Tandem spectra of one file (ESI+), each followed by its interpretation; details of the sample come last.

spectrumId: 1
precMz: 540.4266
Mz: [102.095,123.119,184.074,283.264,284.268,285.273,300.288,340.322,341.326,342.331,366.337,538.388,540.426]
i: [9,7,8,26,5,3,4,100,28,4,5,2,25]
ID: Ion C31H58NO6+, likely [M+H]+ of C31H57NO6; structure open. Likely class: Fatty Acyls. Estimated probability 0.81. Retention time: 475 s.
Structure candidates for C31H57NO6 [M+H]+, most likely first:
CCCCCCCCCCCCCCCC(=O)OCCN1C(C)(C)CC(OC(=O)CCC(=O)O)CC1(C)C (in silico) (23%)
none of these (77%)
Fragment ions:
540.426 precursor
366.337 C23H44NO2+
340.322 C21H42NO2+
283.264 C18H35O2+
123.119 C9H15+

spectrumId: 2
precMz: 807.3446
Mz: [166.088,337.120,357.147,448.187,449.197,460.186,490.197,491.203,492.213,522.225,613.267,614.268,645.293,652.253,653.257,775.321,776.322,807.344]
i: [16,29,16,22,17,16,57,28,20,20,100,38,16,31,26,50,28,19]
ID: [M+H]+ of C41H50N4O13; a weak lead is C=CC1=C(C)C(Cc2[nH]c(C3c4[nH]c(Cc5[nH]c(C=O)c(C)c5CCOC5OC(CO)C(O)C(O)C5O)c(C)c4C(=O)C3C(=O)OC)c(CCC(=O)O)c2C)NC1=O or something close to it. Likely class: Tetrapyrroles and derivatives. Estimated probability 0.62. Retention time: 285 s.
Structure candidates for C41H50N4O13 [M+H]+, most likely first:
C=CC1=C(C)C(Cc2[nH]c(C3c4[nH]c(Cc5[nH]c(C=O)c(C)c5CCOC5OC(CO)C(O)C(O)C5O)c(C)c4C(=O)C3C(=O)OC)c(CCC(=O)O)c2C)NC1=O (62%)
none of these (38%)
Fragment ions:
807.344 precursor
775.321 C40H47N4O12+
653.257 C32H37N4O11+
166.088 C9H12NO2+

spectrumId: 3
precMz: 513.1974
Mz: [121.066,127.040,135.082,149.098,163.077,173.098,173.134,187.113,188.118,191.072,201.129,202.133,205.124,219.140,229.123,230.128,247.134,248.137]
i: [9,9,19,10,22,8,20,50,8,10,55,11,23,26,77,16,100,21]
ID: Ion C24H33O12+, likely [M+H]+ of C24H32O12; structure open. Likely class: Prenol lipids. Estimated probability 0.89. Retention time: 250 s.
Fragment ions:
247.134 C15H19O3+
229.123 C15H17O2+
219.140 C14H19O2+
205.124 C13H17O2+
201.129 C14H17O+
191.072 C11H11O3+
187.113 C13H15O+
173.134 C13H17+
173.098 C12H13O+
163.077 C10H11O2+
149.098 C10H13O+
135.082 C9H11O+
127.040 C6H7O3+
121.066 C8H9O+

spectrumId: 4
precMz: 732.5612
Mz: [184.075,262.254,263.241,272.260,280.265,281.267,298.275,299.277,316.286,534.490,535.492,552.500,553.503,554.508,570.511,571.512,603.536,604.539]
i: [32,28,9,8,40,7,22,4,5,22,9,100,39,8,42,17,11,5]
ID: Precursor loses C6H10O5 to 570.511, C6H12O6 to 552.500. Formula candidates: C40H79NO8P+ (score 0.19, explains 97%); C40H78NO10+ (score 0.14, explains 97%). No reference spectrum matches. Retention time: 576 s.

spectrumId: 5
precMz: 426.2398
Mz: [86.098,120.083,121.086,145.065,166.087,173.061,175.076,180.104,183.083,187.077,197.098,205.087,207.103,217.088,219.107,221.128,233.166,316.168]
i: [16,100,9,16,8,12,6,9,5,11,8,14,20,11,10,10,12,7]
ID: [M+H]+ of C24H31N3O4; a weak lead is Leu-Phe-Phe, CC(C)CC(N)C(=O)NC(Cc1ccccc1)C(=O)NC(Cc1ccccc1)C(=O)O or something close to it. Estimated probability 0.50. Retention time: 266 s.
Structure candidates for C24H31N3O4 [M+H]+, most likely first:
Leu-Phe-Phe, CC(C)CC(N)C(=O)NC(Cc1ccccc1)C(=O)NC(Cc1ccccc1)C(=O)O (23%)
Phe-Leu-Phe, CC(C)CC(NC(=O)C(N)Cc1ccccc1)C(=O)NC(Cc1ccccc1)C(=O)O (18%)
Phe-Phe-Leu, CC(C)CC(NC(=O)C(Cc1ccccc1)NC(=O)C(N)Cc1ccccc1)C(=O)O (11%)
Phe-Phe-Ile, CCC(C)C(NC(=O)C(Cc1ccccc1)NC(=O)C(N)Cc1ccccc1)C(=O)O (4%)
Phe-Ile-Phe, CCC(C)C(NC(=O)C(N)Cc1ccccc1)C(=O)NC(Cc1ccccc1)C(=O)O (4%)
none of these (40%)
Fragment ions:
316.168 C17H22N3O3+
233.166 C14H21N2O+
221.128 C12H17N2O2+
217.088 C13H13O3+
207.103 C12H15O3+
205.087 C12H13O3+
197.098 C14H13O+
187.077 C12H11O2+
183.083 C13H11O+
180.104 C10H14NO2+
175.076 C11H11O2+
173.061 C11H9O2+
166.087 C9H12NO2+
145.065 C10H9O+
120.083 C8H10N+
86.098 C5H12N+

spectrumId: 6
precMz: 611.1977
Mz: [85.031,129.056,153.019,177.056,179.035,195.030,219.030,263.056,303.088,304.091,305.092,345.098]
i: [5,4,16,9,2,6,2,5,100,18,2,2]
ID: [M+H]+ of C28H34O15; a weak lead is Hesperidin, COc1ccc(C2CC(=O)c3c(O)cc(OC4OC(COC5OC(C)C(O)C(O)C5O)C(O)C(O)C4O)cc3O2)cc1O or something close to it. Likely class: Flavonoids. Estimated probability 0.52. Retention time: 243 s.
Structure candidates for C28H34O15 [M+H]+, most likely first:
Hesperidin, COc1ccc(C2CC(=O)c3c(O)cc(OC4OC(COC5OC(C)C(O)C(O)C5O)C(O)C(O)C4O)cc3O2)cc1O (52%)
Neohesperidin, COc1ccc(C2CC(=O)c3c(O)cc(OC4OC(CO)C(O)C(O)C4OC4OC(C)C(O)C(O)C4O)cc3O2)cc1O (15%)
none of these (33%)
Fragment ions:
303.088 C16H15O6+
263.056 C13H11O6+
195.030 C9H7O5+
177.056 C10H9O3+
153.019 C7H5O4+
129.056 C6H9O3+
85.031 C4H5O2+

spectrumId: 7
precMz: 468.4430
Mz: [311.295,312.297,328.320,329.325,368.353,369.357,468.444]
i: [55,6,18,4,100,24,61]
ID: [M+H]+ of C29H57NO3; a weak lead is CCCCCCCCCCCCCCCCCC(=O)OCCN1C(C)(C)CC(O)CC1(C)C or something close to it. Likely class: Fatty Acyls. Estimated probability 0.63. Retention time: 507 s.
Structure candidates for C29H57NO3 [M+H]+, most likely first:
CCCCCCCCCCCCCCCCCC(=O)OCCN1C(C)(C)CC(O)CC1(C)C (63%)
none of these (37%)
Fragment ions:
468.444 precursor
368.353 C23H46NO2+
311.295 C20H39O2+

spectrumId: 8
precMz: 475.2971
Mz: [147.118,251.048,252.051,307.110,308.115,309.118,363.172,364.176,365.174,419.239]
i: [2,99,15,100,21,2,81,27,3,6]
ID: Tentatively bis(2,4-ditert-butylphenyl) hydrogen phosphate, CC(C)(C)c1ccc(OP(=O)(O)Oc2ccc(C(C)(C)C)cc2C(C)(C)C)c(C(C)(C)C)c1 (C28H43O4P, [M+H]+). Likely class: Organic phosphoric acids and derivatives. Estimated probability 0.57. Retention time: 493 s.
Structure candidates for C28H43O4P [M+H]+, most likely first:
bis(2,4-ditert-butylphenyl) hydrogen phosphate, CC(C)(C)c1ccc(OP(=O)(O)Oc2ccc(C(C)(C)C)cc2C(C)(C)C)c(C(C)(C)C)c1 (57%)
none of these (43%)
Fragment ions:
419.239 C24H36O4P+
363.172 C20H28O4P+
307.110 C16H20O4P+
251.048 C12H12O4P+

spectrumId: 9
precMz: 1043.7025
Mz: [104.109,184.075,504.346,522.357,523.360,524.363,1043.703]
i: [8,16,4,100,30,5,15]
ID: The ion is C52H105N2O14P2+. Much of the strong signal is not assigned to this ion. Retention time: 431 s.

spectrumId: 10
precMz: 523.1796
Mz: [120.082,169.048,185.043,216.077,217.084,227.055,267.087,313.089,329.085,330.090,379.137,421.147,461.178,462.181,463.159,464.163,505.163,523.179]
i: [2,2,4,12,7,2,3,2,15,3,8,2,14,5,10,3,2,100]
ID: Precursor loses C2H4O2 to 463.159. Small ions: 120.082 C8H10N+. Formula candidates: C20H31N2O14+ (score 0.14, explains 92%). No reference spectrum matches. Retention time: 268 s.

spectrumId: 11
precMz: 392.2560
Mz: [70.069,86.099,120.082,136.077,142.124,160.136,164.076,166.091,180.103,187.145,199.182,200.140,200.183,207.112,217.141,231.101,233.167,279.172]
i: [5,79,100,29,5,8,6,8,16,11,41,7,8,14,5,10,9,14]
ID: [M+H]+ of C21H33N3O4; a weak lead is Leu-Ile-Phe, CCC(C)C(NC(=O)C(N)CC(C)C)C(=O)NC(Cc1ccccc1)C(=O)O or something close to it. Estimated probability 0.52. Retention time: 251 s.
Structure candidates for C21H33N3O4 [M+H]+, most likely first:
Leu-Leu-Phe, CC(C)CC(N)C(=O)NC(CC(C)C)C(=O)NC(Cc1ccccc1)C(=O)O (23%)
Ile-Leu-Phe, CCC(C)C(N)C(=O)NC(CC(C)C)C(=O)NC(Cc1ccccc1)C(=O)O (4%)
Leu-Ile-Phe, CCC(C)C(NC(=O)C(N)CC(C)C)C(=O)NC(Cc1ccccc1)C(=O)O (3%)
none of these (70%)
Fragment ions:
279.172 C15H23N2O3+
233.167 C14H21N2O+
200.140 C9H18N3O2+
199.182 C11H23N2O+
187.145 C9H19N2O2+
180.103 C10H14NO2+
160.136 C8H18NO2+
142.124 C8H16NO+
136.077 C8H10NO+
120.082 C8H10N+

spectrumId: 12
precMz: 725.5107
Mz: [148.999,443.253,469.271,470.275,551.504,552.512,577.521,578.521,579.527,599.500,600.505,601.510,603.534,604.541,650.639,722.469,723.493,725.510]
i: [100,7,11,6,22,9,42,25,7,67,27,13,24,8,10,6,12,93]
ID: Ion C39H75NaO8P+, likely [M+Na]+ of C39H75O8P; structure open. Likely class: Glycerophospholipids. Estimated probability 0.93. Retention time: 534 s.
Structure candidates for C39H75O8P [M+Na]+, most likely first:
1-palmitoyl-2-oleoyl-glycero-3-phosphoethanol, CCCCCCCCC=CCCCCCCCC(=O)OC(COC(=O)CCCCCCCCCCCCCCC)COP(=O)(O)OCC (30%)
CCCCCCCCC=CCCCCCCCC(=O)OCC(COP(=O)(O)OCC)OC(=O)CCCCCCCCCCCCCCC (11%)
none of these (59%)
Fragment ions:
725.510 precursor
469.271 C23H43NaO6P+
443.253 C21H41NaO6P+
148.999 C2H7NaO4P+

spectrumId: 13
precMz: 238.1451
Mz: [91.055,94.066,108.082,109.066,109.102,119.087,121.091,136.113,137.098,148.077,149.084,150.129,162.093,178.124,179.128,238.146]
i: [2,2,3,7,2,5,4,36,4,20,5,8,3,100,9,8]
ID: Ion C13H20NO3+, likely [M+H]+ of C13H19NO3; structure open. Estimated probability 0.85. Retention time: 325 s.
Fragment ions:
238.146 precursor
178.124 C11H16NO+
150.129 C10H16N+
148.077 C9H10NO+
137.098 C9H13O+
136.113 C9H14N+
119.087 C9H11+
109.066 C7H9O+

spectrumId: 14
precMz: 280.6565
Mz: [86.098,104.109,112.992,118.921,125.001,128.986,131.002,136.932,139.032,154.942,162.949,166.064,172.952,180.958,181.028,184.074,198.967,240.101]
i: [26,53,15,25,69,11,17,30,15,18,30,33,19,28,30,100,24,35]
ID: Likely inorganic or metal-containing ion. This scan alone may not settle the call. Estimated probability 0.76. Retention time: 425 s.

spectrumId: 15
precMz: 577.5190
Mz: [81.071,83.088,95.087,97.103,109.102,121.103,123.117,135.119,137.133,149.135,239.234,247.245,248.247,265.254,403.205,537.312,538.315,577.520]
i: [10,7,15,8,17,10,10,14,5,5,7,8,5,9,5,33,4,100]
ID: The ion is C37H69O4+. Likely class: Glycerolipids. Estimated probability 0.98. Retention time: 573 s.
Fragment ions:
577.520 precursor
265.254 C18H33O+
247.245 C18H31+
149.135 C11H17+
137.133 C10H17+
135.119 C10H15+
123.117 C9H15+
121.103 C9H13+
109.102 C8H13+
97.103 C7H13+
95.087 C7H11+
83.088 C6H11+
81.071 C6H9+

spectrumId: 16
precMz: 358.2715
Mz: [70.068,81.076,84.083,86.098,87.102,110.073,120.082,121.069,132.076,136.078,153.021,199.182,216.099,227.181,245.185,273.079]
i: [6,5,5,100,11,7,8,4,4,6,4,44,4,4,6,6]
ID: Ion C18H36N3O4+, likely [M+H]+ of C18H35N3O4; structure open. Estimated probability 0.95. Retention time: 234 s.
Structure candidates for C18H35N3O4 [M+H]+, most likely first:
Leu-leu-leu, CC(C)CC(N)C(=O)NC(CC(C)C)C(=O)NC(CC(C)C)C(=O)O (15%)
Ile-Ile-Ile, CCC(C)C(N)C(=O)NC(C(=O)NC(C(=O)O)C(C)CC)C(C)CC (4%)
none of these (81%)
Fragment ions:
227.181 C17H23+
216.099 C8H14N3O4+
199.182 C11H23N2O+
136.078 C8H10NO+
120.082 C8H10N+
110.073 C5H8N3+
86.098 C5H12N+
84.083 C5H10N+

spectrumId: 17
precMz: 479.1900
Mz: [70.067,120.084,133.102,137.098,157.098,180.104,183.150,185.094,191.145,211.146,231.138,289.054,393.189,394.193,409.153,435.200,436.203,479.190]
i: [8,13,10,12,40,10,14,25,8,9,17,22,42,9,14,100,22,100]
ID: Ion C22H32NaO10+, likely [M+Na]+ of C22H32O10; structure open. This scan alone may not settle the call. Estimated probability 0.84. Retention time: 260 s.
Fragment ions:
479.190 precursor
435.200 C21H32NaO8+
393.189 C19H30NaO7+
289.054 C9H14NaO9+
191.145 C13H19O+
185.094 C11H14NaO+
137.098 C9H13O+
133.102 C10H13+

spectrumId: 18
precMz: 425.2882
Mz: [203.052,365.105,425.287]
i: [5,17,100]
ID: Tentative composition C22H42NaO6+. This ion alone may not settle the call. Retention time: 520 s.

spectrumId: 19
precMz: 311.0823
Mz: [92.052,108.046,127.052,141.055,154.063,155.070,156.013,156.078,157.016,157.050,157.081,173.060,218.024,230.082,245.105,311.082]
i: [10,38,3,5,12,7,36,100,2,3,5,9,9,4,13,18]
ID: Likely Sulfadimethoxine, COc1cc(NS(=O)(=O)c2ccc(N)cc2)nc(OC)n1 (C12H14N4O4S, [M+H]+). Likely class: Benzene and substituted derivatives. Estimated probability 0.79. Retention time: 261 s.
Structure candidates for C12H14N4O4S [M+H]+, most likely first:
Sulfadimethoxine, COc1cc(NS(=O)(=O)c2ccc(N)cc2)nc(OC)n1 (79%)
sulphamoprine, COc1cc(OC)nc(NS(=O)(=O)c2ccc(N)cc2)n1 (9%)
Sulfadoxine, COc1ncnc(NS(=O)(=O)c2ccc(N)cc2)c1OC (5%)
none of these (7%)
Fragment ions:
311.082 precursor
245.105 C12H13N4O2+
218.024 C6H8N3O4S+ (piece *S(=O)(=O)Nc1cc(OC)nc(OC)n1)
156.078 C6H10N3O2+ (piece *Nc1cc(OC)nc(OC)n1)
156.013 C6H6NO2S+ (piece *S(=O)(=O)c1ccc(N)cc1)
154.063 C6H8N3O2+ (piece *Nc1cc(OC)nc(OC)n1)
141.055 C7H9O3+
108.046 C6H6NO+
92.052 C6H6N+ (piece *c1ccc(N)cc1)

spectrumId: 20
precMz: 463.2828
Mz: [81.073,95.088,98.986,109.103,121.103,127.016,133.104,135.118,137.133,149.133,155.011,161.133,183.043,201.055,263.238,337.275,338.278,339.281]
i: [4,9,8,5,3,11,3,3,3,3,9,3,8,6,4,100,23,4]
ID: [M+H]+ of C23H43O7P; a weak lead is CCCCCC=CCC=CCCCCCCCC(=O)OCC(O)COP(=O)(O)OCC or something close to it. Likely class: Glycerophospholipids. Estimated probability 0.53. Retention time: 445 s.
Structure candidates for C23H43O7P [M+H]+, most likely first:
CCCCCC=CCC=CCCCCCCCC(=O)OCC(O)COP(=O)(O)OCC (41%)
CCCCCC=CCC=CCCCCCCCC(=O)OC(CO)COP(=O)(O)OCC (in silico) (5%)
none of these (54%)
Fragment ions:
337.275 C21H37O3+
263.238 C18H31O+
183.043 C5H12O5P+
155.011 C3H8O5P+
127.016 C2H8O4P+
109.103 C8H13+
98.986 H4O4P+
95.088 C7H11+

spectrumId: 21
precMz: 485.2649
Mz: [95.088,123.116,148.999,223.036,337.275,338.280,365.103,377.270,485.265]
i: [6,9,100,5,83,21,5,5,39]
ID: [M+Na]+ of C23H43O7P; a weak lead is CCCCCC=CCC=CCCCCCCCC(=O)OCC(O)COP(=O)(O)OCC or something close to it. Likely class: Glycerophospholipids. Estimated probability 0.52. Retention time: 445 s.
Structure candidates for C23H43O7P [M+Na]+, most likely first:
CCCCCC=CCC=CCCCCCCCC(=O)OCC(O)COP(=O)(O)OCC (35%)
CCCCCC=CCC=CCCCCCCCC(=O)OCC(O)COP(=O)(OC)OC (in silico) (7%)
none of these (58%)
Fragment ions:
485.265 precursor
148.999 C2H7NaO4P+
95.088 C7H11+

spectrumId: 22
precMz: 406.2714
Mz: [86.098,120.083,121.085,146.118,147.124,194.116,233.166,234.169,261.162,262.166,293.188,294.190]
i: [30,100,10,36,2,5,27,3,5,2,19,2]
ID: Ion C22H36N3O4+, likely [M+H]+ of C22H35N3O4; structure open. Likely class: Polypeptides. This scan alone may not settle the call. Estimated probability 0.93. Retention time: 286 s.
Structure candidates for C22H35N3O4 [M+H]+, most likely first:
COC(=O)C(Cc1ccccc1)NC(=O)C(CC(C)C)NC(=O)C(N)CC(C)C (in silico) (17%)
none of these (83%)
Fragment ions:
293.188 C16H25N2O3+
261.162 C15H21N2O2+
233.166 C14H21N2O+
194.116 C6H16N3O4+
146.118 C7H16NO2+
120.083 C8H10N+
86.098 C5H12N+

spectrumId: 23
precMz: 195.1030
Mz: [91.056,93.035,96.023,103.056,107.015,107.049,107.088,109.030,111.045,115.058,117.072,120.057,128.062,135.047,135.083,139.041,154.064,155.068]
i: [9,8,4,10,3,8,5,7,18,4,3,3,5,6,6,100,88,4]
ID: The ion is C11H15O3+. Likely class: Phenols. Estimated probability 1.00. Retention time: 267 s.
Fragment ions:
139.041 C7H7O3+
111.045 C6H7O2+
109.030 C6H5O2+
107.049 C7H7O+
103.056 C8H7+
93.035 C6H5O+
91.056 C7H7+

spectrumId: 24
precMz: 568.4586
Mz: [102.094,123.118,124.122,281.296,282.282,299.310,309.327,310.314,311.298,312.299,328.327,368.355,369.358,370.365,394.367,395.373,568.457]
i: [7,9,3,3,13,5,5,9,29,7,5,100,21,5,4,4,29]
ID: Ion C33H62NO6+, likely [M+H]+ of C33H61NO6; structure open. Estimated probability 0.83. Retention time: 512 s.
Structure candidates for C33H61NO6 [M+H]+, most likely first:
CCCCCCCCCCCCCCCCCC(=O)OCCN1C(C)(C)CC(OC(=O)CCC(=O)O)CC1(C)C (in silico) (21%)
none of these (79%)
Fragment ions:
568.457 precursor
368.355 C23H46NO2+
311.298 C20H39O2+
310.314 C20H40NO+
282.282 C18H36NO+
123.118 C9H15+

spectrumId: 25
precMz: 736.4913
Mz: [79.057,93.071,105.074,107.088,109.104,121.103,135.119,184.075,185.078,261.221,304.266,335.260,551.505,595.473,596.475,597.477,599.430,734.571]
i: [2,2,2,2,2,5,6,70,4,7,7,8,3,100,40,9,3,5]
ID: The ion is C41H71NO8P+. Likely class: Glycerophospholipids. Estimated probability 1.00. Retention time: 583 s.
Fragment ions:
335.260 C21H35O3+
304.266 C20H34NO+
261.221 C18H29O+
184.075 C5H15NO4P+
135.119 C10H15+
121.103 C9H13+

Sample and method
Source given for the study: food metagenome
MS platform: maXis
Material: flesh of satsuma mandarin, conventionally grown, whole foods la jolla.
Method: dilution 1x
Project: GFOP - subsets - Qemistree
Accession: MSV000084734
